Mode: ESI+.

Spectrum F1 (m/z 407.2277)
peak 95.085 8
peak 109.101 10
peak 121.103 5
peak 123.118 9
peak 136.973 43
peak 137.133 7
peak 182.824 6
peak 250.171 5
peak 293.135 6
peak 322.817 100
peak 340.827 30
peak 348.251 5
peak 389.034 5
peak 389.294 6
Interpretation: Ion formula probably C20H39O4S2+. A better scan would help confirm this. Retention time: 685 s.

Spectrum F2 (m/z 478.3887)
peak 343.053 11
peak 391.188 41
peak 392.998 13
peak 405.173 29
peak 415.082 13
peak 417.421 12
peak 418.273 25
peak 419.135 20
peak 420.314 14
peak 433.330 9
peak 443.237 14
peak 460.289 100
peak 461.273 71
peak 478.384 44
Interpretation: Ion formula probably C29H52NO4+. A better scan would help confirm this. Some main peaks are unassigned, so the spectrum may be mixed. Retention time: 697 s.

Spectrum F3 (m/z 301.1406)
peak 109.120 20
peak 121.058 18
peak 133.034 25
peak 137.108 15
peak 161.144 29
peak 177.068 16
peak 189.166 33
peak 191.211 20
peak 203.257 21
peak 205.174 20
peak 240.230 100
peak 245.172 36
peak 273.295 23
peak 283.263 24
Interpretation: Composition C16H22NaO4+; not identified further. A better scan would help confirm this. Some main peaks are unassigned, so the spectrum may be mixed. Retention time: 721 s.

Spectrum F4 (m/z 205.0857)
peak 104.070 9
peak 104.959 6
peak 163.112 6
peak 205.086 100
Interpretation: Ion formula probably C12H13O3+. Retention time: 707 s.

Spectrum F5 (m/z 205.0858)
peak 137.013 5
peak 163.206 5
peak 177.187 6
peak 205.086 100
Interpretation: Ion formula probably C12H13O3+. A better scan would help confirm this. Retention time: 695 s.

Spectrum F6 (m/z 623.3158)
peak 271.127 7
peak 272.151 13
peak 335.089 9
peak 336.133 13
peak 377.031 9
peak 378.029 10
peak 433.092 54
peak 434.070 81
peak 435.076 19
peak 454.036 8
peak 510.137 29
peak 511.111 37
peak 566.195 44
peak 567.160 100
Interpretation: Ion formula probably C33H51O7P2+. What was isolated is the M+2 isotope of that ion. Retention time: 726 s.

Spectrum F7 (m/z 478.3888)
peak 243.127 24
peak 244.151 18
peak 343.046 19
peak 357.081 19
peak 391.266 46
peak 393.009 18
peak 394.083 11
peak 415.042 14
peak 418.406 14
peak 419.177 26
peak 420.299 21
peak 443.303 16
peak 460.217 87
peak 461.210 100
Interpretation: Ion formula probably C29H52NO4+. A better scan would help confirm this. Some main peaks are unassigned, so the spectrum may be mixed. Retention time: 684 s.

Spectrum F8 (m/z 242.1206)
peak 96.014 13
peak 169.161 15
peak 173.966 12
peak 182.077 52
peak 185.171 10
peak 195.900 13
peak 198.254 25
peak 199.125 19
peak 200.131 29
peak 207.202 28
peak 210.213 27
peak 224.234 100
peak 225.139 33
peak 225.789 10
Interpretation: Ion formula probably C12H20NO2S+. A better scan would help confirm this. Some main peaks are unassigned, so the spectrum may be mixed. Retention time: 699 s.

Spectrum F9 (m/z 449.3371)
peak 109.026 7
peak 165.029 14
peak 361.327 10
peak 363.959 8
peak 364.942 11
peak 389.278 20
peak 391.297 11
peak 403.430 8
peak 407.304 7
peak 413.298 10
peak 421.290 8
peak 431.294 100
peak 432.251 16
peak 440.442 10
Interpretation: Ion formula probably C26H45N2O4+. A better scan would help confirm this. Some main peaks are unassigned, so the spectrum may be mixed. Retention time: 683 s.

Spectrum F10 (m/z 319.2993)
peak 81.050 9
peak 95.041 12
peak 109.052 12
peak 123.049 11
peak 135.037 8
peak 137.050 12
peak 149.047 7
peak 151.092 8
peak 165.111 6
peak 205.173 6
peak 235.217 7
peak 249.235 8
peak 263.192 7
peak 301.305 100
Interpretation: Composition C22H39O+; not identified further. A better scan would help confirm this. Some main peaks are unassigned, so the spectrum may be mixed. Retention time: 720 s.

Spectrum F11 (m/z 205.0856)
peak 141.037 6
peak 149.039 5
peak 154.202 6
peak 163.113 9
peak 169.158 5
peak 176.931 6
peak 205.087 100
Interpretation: Ion formula probably C12H13O3+. Retention time: 679 s.

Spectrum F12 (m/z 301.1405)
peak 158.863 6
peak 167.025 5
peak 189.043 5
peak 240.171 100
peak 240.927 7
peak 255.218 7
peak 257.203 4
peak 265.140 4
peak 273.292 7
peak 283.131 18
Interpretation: Composition C16H22NaO4+; not identified further. Another ion of the same compound would help confirm this. Retention time: 707 s.

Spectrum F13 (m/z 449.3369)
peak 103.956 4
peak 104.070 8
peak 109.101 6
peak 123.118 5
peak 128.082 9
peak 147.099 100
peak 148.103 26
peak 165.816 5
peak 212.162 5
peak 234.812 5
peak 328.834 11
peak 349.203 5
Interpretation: Ion formula probably C26H45N2O4+. A better scan would help confirm this. Some main peaks are unassigned, so the spectrum may be mixed. Retention time: 705 s.

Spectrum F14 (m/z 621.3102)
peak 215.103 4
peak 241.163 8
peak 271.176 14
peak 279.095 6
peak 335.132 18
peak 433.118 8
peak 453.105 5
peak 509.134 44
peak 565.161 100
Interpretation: Composition C33H51O7P2+; not identified further. A better scan would help confirm this. Some main peaks are unassigned, so the spectrum may be mixed. Retention time: 722 s.

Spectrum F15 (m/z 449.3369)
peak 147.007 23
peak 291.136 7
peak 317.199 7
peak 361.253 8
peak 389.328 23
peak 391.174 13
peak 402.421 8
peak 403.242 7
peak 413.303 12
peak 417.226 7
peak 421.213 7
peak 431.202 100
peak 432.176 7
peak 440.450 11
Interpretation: Ion formula probably C26H45N2O4+. A better scan would help confirm this. Retention time: 705 s.

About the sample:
Organism: Homo sapiens
MS platform: LTQ Velos ETD
Run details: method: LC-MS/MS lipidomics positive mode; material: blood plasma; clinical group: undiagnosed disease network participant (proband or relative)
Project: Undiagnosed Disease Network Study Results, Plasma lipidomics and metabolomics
